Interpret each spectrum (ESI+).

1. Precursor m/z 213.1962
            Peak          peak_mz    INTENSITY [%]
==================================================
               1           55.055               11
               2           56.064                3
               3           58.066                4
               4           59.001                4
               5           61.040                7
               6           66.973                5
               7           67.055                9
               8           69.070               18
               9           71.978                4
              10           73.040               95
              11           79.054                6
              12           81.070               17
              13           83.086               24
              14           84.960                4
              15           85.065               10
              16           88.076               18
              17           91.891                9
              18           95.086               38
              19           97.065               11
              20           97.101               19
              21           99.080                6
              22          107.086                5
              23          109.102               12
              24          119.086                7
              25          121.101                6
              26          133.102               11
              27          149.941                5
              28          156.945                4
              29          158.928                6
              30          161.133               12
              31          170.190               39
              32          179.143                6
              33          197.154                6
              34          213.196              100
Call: Likely formula C12H24N2O ([M+H]+, ion C12H25N2O+). (p = 0.90). Elutes at 3.8 min.
Candidates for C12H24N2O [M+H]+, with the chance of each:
  0.20 C=CCCCCCCCCCNC(N)=O (in silico)
  0.05 5-nonyl-4,5-dihydro-1,3-oxazol-2-amine, CCCCCCCCCC1CN=C(N)O1
  0.75 none of these
Fragment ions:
  213.196 precursor
  170.190 C11H24N+ loss of HNCO
  121.101 C9H13+ loss of C3H12N2O
  109.102 C8H13+
  107.086 C8H11+
  99.080 C6H11O+
  97.101 C7H13+
  97.065 C6H9O+
  95.086 C7H11+
  88.076 C4H10NO+
  85.065 C5H9O+
  83.086 C6H11+
  81.070 C6H9+
  79.054 C6H7+
  73.040 C2H5N2O+
  69.070 C5H9+
  67.055 C5H7+
  55.055 C4H7+

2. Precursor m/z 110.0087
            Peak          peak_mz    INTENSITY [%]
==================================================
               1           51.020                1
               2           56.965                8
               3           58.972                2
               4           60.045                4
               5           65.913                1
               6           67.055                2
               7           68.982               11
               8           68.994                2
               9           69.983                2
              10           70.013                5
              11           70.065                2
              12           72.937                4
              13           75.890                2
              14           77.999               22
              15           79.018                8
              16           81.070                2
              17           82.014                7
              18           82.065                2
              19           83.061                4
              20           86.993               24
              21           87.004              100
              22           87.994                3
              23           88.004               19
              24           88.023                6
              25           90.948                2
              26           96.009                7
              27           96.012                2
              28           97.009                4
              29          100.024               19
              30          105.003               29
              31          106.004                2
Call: Likely magnesium adduct ion: MgC3H4NO2+. (p = 0.94). Elutes at 3.8 min.

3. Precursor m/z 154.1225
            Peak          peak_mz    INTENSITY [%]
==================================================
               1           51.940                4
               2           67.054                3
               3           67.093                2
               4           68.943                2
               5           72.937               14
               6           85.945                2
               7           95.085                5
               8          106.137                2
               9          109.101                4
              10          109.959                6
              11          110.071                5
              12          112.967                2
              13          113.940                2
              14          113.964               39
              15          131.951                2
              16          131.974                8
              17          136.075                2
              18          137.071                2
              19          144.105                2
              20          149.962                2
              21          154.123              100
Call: Likely inorganic or metal-containing ion. (p = 0.80). Elutes at 3.9 min.

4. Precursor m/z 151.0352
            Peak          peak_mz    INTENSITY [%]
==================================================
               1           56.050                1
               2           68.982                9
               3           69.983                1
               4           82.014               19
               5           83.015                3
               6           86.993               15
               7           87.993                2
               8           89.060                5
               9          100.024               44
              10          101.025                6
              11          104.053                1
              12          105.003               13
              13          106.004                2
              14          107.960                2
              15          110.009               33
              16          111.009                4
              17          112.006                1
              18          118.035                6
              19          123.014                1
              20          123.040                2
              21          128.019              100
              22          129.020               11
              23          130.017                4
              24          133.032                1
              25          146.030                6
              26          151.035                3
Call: Likely magnesium adduct ion: MgC5H7N2O2+. (p = 0.79). Elutes at 3.9 min.

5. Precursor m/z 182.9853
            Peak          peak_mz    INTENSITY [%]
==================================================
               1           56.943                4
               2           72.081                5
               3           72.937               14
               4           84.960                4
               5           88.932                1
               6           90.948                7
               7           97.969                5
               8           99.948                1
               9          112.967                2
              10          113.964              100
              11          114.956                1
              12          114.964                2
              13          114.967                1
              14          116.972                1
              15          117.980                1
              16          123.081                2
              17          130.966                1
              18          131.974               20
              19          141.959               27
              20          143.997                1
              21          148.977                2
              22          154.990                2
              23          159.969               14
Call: Likely inorganic or metal-containing ion. (p = 0.80). Elutes at 3.9 min.

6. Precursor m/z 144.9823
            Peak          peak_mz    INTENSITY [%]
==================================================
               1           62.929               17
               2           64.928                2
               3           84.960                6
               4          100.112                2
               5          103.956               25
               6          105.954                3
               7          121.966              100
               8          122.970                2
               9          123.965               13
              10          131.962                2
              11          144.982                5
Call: Likely inorganic or metal-containing ion. (p = 0.80). Elutes at 4.0 min.

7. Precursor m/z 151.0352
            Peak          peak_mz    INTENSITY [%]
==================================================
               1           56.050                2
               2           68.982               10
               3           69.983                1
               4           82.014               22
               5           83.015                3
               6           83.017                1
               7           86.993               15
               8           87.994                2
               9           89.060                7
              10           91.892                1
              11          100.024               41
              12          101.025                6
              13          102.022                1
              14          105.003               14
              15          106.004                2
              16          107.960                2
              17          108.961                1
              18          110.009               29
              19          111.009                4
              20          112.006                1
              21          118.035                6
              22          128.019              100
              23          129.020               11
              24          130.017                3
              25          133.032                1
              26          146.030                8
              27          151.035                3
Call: Likely magnesium adduct ion: MgC5H7N2O2+. (p = 0.79). Elutes at 4.1 min.

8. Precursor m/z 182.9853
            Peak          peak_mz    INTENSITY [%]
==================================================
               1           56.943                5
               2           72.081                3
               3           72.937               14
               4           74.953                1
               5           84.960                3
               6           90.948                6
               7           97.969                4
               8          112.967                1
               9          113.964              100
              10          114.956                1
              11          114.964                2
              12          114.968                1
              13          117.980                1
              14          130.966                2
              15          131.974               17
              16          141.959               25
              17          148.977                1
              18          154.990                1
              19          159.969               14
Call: Likely inorganic or metal-containing ion. (p = 0.80). Elutes at 4.1 min.

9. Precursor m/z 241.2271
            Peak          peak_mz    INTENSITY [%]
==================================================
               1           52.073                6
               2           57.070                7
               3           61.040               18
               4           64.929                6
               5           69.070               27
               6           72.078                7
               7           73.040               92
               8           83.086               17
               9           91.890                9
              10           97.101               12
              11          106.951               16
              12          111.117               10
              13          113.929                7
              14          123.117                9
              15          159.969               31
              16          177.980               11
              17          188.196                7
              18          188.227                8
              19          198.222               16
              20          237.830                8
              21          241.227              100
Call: Ion formula probably C14H29N2O+. (p = 0.79). Elutes at 4.1 min.
Fragment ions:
  241.227 precursor
  198.222 C13H28N+ loss of HNCO
  123.117 C9H15+
  111.117 C8H15+
  97.101 C7H13+
  83.086 C6H11+
  73.040 C2H5N2O+
  69.070 C5H9+
  57.070 C4H9+

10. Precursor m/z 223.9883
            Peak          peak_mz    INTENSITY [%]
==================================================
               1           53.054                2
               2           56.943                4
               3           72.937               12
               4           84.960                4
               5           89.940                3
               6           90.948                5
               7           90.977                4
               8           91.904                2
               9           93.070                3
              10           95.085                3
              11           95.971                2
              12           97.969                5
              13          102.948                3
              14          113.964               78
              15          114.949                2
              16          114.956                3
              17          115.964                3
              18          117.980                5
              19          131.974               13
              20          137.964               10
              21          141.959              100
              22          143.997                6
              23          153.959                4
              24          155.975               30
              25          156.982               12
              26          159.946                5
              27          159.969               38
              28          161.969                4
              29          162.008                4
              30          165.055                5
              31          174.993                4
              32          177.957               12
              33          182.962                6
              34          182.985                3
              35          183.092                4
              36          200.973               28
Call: Likely inorganic or metal-containing ion. (p = 0.80). Elutes at 4.1 min.

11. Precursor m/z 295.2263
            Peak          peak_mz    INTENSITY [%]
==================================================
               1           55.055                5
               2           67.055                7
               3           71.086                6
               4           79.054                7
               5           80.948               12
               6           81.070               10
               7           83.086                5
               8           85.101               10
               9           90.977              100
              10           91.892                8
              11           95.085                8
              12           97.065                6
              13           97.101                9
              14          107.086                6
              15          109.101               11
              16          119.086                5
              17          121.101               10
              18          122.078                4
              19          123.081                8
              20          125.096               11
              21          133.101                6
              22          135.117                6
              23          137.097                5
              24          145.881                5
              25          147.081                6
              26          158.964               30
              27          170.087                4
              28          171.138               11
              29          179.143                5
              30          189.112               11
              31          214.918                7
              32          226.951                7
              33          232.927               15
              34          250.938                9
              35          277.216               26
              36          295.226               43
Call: Likely formula C18H30O3 ([M+H]+, ion C18H31O3+). Much of the strong signal is not assigned to this ion. Elutes at 4.1 min.

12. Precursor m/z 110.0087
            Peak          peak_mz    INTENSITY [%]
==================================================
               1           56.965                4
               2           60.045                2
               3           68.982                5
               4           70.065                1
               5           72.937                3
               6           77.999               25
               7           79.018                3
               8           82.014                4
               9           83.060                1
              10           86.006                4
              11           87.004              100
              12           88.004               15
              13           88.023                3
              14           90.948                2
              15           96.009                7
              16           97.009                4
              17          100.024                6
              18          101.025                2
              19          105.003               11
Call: Likely magnesium adduct ion: MgC3H4NO2+. (p = 0.94). Elutes at 4.2 min.

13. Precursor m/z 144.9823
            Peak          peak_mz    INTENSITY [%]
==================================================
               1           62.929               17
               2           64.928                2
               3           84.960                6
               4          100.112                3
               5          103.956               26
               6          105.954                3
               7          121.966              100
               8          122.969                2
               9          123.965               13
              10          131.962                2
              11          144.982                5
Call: Likely inorganic or metal-containing ion. (p = 0.80). Elutes at 4.2 min.

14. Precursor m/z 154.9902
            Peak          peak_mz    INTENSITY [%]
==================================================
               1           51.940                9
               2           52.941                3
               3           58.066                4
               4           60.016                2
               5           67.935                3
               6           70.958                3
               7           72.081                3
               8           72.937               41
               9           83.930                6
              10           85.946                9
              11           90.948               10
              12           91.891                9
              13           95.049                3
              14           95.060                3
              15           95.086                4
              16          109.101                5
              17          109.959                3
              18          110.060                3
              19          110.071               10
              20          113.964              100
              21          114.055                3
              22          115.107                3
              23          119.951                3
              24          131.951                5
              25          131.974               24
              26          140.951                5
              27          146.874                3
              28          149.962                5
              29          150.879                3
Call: Likely inorganic or metal-containing ion. (p = 0.80). Elutes at 4.2 min.

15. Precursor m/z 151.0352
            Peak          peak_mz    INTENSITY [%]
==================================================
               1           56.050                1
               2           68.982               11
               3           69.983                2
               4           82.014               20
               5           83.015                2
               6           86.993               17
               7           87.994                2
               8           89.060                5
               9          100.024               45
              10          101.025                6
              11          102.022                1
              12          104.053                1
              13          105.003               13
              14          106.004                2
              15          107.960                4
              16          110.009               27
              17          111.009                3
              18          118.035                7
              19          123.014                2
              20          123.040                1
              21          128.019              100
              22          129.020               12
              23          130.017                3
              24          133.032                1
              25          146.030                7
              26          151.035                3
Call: Likely magnesium adduct ion: MgC5H7N2O2+. (p = 0.79). Elutes at 4.2 min.

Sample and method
Source: Homo sapiens
Mass spectrometer: Q Exactive
Preparation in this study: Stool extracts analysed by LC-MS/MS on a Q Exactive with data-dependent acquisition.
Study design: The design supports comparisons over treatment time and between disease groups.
Material: feces
Clinical group: Crohn's disease
Time: week 0
Project: Untargeted Metabolomics Samples UCSD
